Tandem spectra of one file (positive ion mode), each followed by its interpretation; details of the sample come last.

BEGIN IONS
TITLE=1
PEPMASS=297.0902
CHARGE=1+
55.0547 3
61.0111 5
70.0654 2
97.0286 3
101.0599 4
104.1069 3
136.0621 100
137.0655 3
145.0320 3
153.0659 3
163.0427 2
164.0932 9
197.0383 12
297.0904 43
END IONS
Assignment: By mass alone: 136.0621 C5H6N5+. tR 1.0 min.

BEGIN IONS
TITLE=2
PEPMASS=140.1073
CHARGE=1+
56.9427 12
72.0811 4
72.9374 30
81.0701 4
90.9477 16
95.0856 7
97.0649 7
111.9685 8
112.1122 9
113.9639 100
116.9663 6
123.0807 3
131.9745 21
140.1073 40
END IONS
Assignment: The ion is C8H14NO+. This ion alone may not settle the call. Some main peaks are unassigned, so the spectrum may be mixed. tR 1.0 min.

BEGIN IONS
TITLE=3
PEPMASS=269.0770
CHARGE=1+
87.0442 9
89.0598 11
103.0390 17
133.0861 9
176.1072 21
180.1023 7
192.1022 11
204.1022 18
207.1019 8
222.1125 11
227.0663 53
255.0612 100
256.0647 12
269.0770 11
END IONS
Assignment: C11H13N2O6+; most likely C11H12N2O6 as [M+H]+. No structure assigned. This scan alone may not settle the call. tR 1.2 min.
Peak formulas, by exact mass: 87.0442 C4H7O2+; 89.0598 C4H9O2+; 103.0390 C4H7O3+; 227.0663 C9H11N2O5+; 255.0612 C10H11N2O6+; 269.0770 C11H13N2O6+ precursor

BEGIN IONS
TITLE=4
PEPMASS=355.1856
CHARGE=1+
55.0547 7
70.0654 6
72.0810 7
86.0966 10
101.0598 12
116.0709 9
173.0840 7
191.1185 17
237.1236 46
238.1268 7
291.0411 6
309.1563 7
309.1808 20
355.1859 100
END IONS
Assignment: Ion formula probably C17H27N2O6+. This scan alone may not settle the call. tR 1.6 min.
Peak formulas, by exact mass: 55.0547 C4H7+; 70.0654 C4H8N+; 72.0810 C4H10N+; 86.0966 C5H12N+; 101.0598 C5H9O2+; 116.0709 C5H10NO2+; 173.0840 C11H11NO+•; 191.1185 C11H15N2O+; 237.1236 C12H17N2O3+; 309.1563 C16H23NO5+•; 309.1808 C16H25N2O4+; 355.1859 C17H27N2O6+ precursor

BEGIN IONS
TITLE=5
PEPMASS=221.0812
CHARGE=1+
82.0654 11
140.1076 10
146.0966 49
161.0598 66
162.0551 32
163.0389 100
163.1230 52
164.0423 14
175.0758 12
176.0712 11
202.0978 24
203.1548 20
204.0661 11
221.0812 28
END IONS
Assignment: Tentatively hispolon, CC(=O)C=C(O)C=Cc1ccc(O)c(O)c1 or a related isomer (C12H12O4, [M+H]+). tR 1.9 min.

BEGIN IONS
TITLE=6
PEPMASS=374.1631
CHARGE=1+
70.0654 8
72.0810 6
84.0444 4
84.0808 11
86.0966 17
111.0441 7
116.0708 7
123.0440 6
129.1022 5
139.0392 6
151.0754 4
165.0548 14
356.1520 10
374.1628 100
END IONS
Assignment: Mass differences fit H2O to 356.1520. Tentative formulas, best first: C20H25ClN3O2+ 0.51; C17H28NO6S+ 0.38; C19H25N3O3P+ 0.11. The first would be C20H24ClN3O2 as [M+H]+. If C20H25ClN3O2+: assigned ions: 356.1520 C20H23ClN3O+, 151.0754 C9H11O2+, 129.1022 C6H13N2O+, 123.0440 C7H7O2+, 116.0708 C5H10NO2+, 111.0441 C6H7O2+, 86.0966 C5H12N+, 84.0808 C5H10N+, 84.0444 C4H6NO+, 72.0810 C4H10N+, 70.0654 C4H8N+. tR 2.0 min.

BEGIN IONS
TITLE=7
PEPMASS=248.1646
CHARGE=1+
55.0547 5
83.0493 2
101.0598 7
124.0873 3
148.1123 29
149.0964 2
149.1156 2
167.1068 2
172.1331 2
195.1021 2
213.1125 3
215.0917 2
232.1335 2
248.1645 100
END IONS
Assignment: C15H22NO2+; most likely C15H21NO2 as [M+H]+. No structure assigned. tR 2.4 min.
Peak formulas, by exact mass: 55.0547 C4H7+; 83.0493 C5H7O+; 101.0598 C5H9O2+; 148.1123 C10H14N+; 149.0964 C10H13O+; 167.1068 C10H15O2+; 172.1331 C9H18NO2+; 232.1335 C14H18NO2+; 248.1645 C15H22NO2+ precursor

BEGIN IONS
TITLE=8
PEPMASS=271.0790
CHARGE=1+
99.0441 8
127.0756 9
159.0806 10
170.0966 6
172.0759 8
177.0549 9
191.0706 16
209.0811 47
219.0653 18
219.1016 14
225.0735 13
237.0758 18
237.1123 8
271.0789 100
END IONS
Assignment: The ion is C10H16NaO7+. This scan alone may not settle the call. tR 2.7 min.

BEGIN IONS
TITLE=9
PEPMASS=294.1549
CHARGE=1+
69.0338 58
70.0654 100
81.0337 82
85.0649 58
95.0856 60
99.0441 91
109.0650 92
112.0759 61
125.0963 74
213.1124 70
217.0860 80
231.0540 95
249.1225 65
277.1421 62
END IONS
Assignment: Ion formula probably C12H24NO7+. This ion alone may not settle the call. tR 2.7 min.
Peak formulas, by exact mass: 69.0338 C4H5O+; 70.0654 C4H8N+; 81.0337 C5H5O+; 85.0649 C5H9O+; 95.0856 C7H11+; 99.0441 C5H7O2+; 109.0650 C7H9O+; 112.0759 C6H10NO+; 125.0963 C8H13O+; 213.1124 C11H17O4+

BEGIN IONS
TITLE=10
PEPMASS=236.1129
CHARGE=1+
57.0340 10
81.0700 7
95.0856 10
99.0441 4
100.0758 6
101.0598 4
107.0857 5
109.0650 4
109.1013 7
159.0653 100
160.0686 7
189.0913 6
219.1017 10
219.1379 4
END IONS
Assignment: Tentatively triacetin, CC(=O)OCC(COC(C)=O)OC(C)=O (C9H14O6, [M+NH4]+). tR 2.9 min.
Candidates for C9H14O6 [M+NH4]+, with the chance of each: triacetin, CC(=O)OCC(COC(C)=O)OC(C)=O, p=68%; 1,1-diacetyloxypropan-2-yl acetate, CC(=O)OC(C)C(OC(C)=O)OC(C)=O, p=13%; 3,3-diacetyloxypropyl acetate, CC(=O)OCCC(OC(C)=O)OC(C)=O, p=7%; other, p=12%
Peak formulas, by exact mass: 57.0340 C3H5O+; 81.0700 C6H9+; 95.0856 C7H11+; 101.0598 C5H9O2+; 107.0857 C8H11+; 109.0650 C7H9O+; 109.1013 C8H13+; 159.0653 C7H11O4+

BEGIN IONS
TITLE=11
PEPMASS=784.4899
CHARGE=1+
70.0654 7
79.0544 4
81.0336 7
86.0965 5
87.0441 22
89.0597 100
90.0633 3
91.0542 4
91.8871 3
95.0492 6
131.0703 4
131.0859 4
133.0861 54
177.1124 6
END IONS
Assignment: Likely HO-PEG17-OH, OCCOCCOCCOCCOCCOCCOCCOCCOCCOCCOCCOCCOCCOCCOCCOCCOCCO (C34H70O18, [M+NH4]+). Class: Organooxygen compounds. tR 3.0 min.
Candidates for C34H70O18 [M+NH4]+, with the chance of each: HO-PEG17-OH, OCCOCCOCCOCCOCCOCCOCCOCCOCCOCCOCCOCCOCCOCCOCCOCCOCCO, p=84%; other, p=16%
Peak formulas, by exact mass: 81.0336 C5H5O+; 87.0441 C4H7O2+; 89.0597 C4H9O2+ (piece *CCOCCO); 91.0542 C7H7+; 95.0492 C6H7O+; 133.0861 C6H13O3+ (piece *CCOCCOCCO); 177.1124 C8H17O4+ (piece *CCOCCOCCOCCO)

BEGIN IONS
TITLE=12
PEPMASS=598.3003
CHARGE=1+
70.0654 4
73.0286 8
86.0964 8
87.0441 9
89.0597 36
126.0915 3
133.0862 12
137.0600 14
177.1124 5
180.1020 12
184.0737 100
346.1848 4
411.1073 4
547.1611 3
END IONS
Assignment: By mass alone: 137.0600 C8H9O2+, 133.0862 C6H13O3+, 89.0597 C4H9O2+, 87.0441 C4H7O2+, 86.0964 C5H12N+, 73.0286 C3H5O2+. Tentative formulas, best first: C33H44NO9+ 0.44. tR 3.5 min.

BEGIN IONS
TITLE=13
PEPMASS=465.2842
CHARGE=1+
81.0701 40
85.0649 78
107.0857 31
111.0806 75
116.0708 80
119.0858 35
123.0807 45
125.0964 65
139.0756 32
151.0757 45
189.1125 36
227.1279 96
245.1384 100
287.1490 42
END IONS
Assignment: By mass alone: 151.0757 C9H11O2+, 125.0964 C8H13O+, 123.0807 C8H11O+, 119.0858 C9H11+, 116.0708 C5H10NO2+, 111.0806 C7H11O+, 107.0857 C8H11+, 85.0649 C5H9O+, 81.0701 C6H9+. tR 3.6 min.

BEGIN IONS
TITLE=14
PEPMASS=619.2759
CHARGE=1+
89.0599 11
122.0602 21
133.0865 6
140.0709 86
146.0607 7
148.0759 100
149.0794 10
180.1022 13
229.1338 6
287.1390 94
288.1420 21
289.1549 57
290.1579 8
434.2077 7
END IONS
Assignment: C33H39N4O8+; most likely C33H38N4O8 as [M+H]+. No structure assigned. tR 3.6 min.
Candidates for C33H38N4O8 [M+H]+, with the chance of each: C=CC1=C(C)C(Cc2[nH]c(C3c4[nH]c(CC5NC(=O)C(C)=C5CCO)c(C)c4C(=O)C3C(=O)O)c(CCC(=O)O)c2C)NC1=O (in silico), p=19%; other, p=81%
Peak formulas, by exact mass: 122.0602 C7H8NO+; 140.0709 C7H10NO2+; 146.0607 C9H8NO+; 148.0759 C9H10NO+; 180.1022 C10H14NO2+; 229.1338 C14H17N2O+; 287.1390 C16H19N2O3+; 289.1549 C16H21N2O3+; 434.2077 C25H28N3O4+

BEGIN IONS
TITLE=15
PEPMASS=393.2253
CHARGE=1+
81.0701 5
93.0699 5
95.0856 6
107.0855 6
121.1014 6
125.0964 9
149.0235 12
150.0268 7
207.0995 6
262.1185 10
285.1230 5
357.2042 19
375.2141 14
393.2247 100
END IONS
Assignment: Ion formula probably C20H34NaO6+. tR 3.7 min.
Candidates for C20H34O6 [M+Na]+, with the chance of each: TXB2, CCCCCC(O)C=CC1OC(O)CC(O)C1CC=CCCCC(=O)O, p=26%; prostaglandin G1, CCCCCC(C=CC1C2CC(OO2)C1CCCCCCC(=O)O)OO, p=5%; other, p=69%
Peak formulas, by exact mass: 81.0701 C6H9+; 93.0699 C7H9+; 95.0856 C7H11+; 107.0855 C8H11+; 121.1014 C9H13+; 125.0964 C8H13O+; 149.0235 C8H5O3+; 207.0995 C10H16NaO3+; 262.1185 C13H19NaO4+•; 375.2141 C20H32NaO5+; 393.2247 C20H34NaO6+ precursor

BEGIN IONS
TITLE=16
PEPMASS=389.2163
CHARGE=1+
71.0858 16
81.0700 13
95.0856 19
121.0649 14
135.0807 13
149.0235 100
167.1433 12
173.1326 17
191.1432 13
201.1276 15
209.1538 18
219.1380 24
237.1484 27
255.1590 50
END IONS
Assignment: C19H33O8+; most likely C19H32O8 as [M+H]+. No structure assigned. tR 3.7 min.
Peak formulas, by exact mass: 71.0858 C5H11+; 81.0700 C6H9+; 95.0856 C7H11+; 121.0649 C8H9O+; 135.0807 C9H11O+; 149.0235 C8H5O3+; 167.1433 C11H19O+; 173.1326 C13H17+; 191.1432 C13H19O+; 201.1276 C14H17O+; 209.1538 C13H21O2+; 237.1484 C14H21O3+; 255.1590 C14H23O4+

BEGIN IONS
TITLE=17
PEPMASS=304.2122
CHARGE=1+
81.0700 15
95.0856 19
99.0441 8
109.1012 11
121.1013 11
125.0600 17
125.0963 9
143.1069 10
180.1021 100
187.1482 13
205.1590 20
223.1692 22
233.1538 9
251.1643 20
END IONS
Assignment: C15H30NO5+; most likely C15H26O5 as [M+NH4]+. No structure assigned. tR 3.8 min.
Candidates for C15H26O5 [M+NH4]+, with the chance of each: 7-oxopentadecanedioic acid, O=C(O)CCCCCCCC(=O)CCCCCC(=O)O, p=11%; other, p=89%
Peak formulas, by exact mass: 81.0700 C6H9+; 95.0856 C7H11+; 99.0441 C5H7O2+; 109.1012 C8H13+; 121.1013 C9H13+; 125.0600 C7H9O2+; 125.0963 C8H13O+; 143.1069 C8H15O2+; 187.1482 C14H19+; 205.1590 C14H21O+; 223.1692 C14H23O2+; 233.1538 C15H21O2+; 251.1643 C15H23O3+

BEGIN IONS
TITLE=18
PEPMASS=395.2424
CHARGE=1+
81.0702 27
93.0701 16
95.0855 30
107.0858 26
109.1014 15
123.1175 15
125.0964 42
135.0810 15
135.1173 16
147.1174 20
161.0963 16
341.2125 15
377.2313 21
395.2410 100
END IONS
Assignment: Ion formula probably C22H35O6+. This scan alone may not settle the call. tR 4.0 min.
Peak formulas, by exact mass: 81.0702 C6H9+; 93.0701 C7H9+; 95.0855 C7H11+; 107.0858 C8H11+; 109.1014 C8H13+; 123.1175 C9H15+; 125.0964 C8H13O+; 135.0810 C9H11O+; 135.1173 C10H15+; 147.1174 C11H15+; 161.0963 C11H13O+; 341.2125 C22H29O3+; 377.2313 C22H33O5+; 395.2410 C22H35O6+ precursor

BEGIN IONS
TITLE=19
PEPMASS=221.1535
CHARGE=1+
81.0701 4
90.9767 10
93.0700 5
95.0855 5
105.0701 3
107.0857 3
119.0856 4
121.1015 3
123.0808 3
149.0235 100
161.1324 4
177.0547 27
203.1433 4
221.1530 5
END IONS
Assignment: Ion formula probably C14H21O2+. Some main peaks are unassigned, so the spectrum may be mixed. tR 4.4 min.

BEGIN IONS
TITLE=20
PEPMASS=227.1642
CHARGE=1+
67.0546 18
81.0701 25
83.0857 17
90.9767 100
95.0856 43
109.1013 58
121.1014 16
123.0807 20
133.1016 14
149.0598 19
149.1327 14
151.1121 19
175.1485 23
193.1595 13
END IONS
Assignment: The ion is C13H23O3+. tR 4.6 min.
Peak formulas, by exact mass: 67.0546 C5H7+; 81.0701 C6H9+; 83.0857 C6H11+; 95.0856 C7H11+; 109.1013 C8H13+; 121.1014 C9H13+; 123.0807 C8H11O+; 133.1016 C10H13+; 149.1327 C11H17+; 151.1121 C10H15O+

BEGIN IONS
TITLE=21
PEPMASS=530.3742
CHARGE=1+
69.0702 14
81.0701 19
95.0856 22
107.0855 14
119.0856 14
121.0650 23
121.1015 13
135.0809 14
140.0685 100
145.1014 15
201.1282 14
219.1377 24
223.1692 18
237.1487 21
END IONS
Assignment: By mass alone: 145.1014 C11H13+, 135.0809 C9H11O+, 121.1015 C9H13+, 121.0650 C8H9O+, 119.0856 C9H11+, 107.0855 C8H11+, 95.0856 C7H11+, 81.0701 C6H9+, 69.0702 C5H9+. tR 4.7 min.

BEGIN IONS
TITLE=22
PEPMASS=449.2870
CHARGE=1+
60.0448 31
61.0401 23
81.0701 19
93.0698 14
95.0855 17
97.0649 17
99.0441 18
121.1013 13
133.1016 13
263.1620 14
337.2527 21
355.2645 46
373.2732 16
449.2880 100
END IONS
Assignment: By mass alone: 133.1016 C10H13+, 121.1013 C9H13+, 99.0441 C5H7O2+, 97.0649 C6H9O+, 95.0855 C7H11+, 93.0698 C7H9+, 81.0701 C6H9+, 60.0448 C2H6NO+. tR 5.0 min.

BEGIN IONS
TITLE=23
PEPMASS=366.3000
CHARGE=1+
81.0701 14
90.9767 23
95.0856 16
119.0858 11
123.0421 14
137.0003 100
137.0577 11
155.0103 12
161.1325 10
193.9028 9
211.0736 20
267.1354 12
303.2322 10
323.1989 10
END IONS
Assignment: Ion formula probably C22H40NO3+. Some main peaks are unassigned, so the spectrum may be mixed. tR 5.3 min.
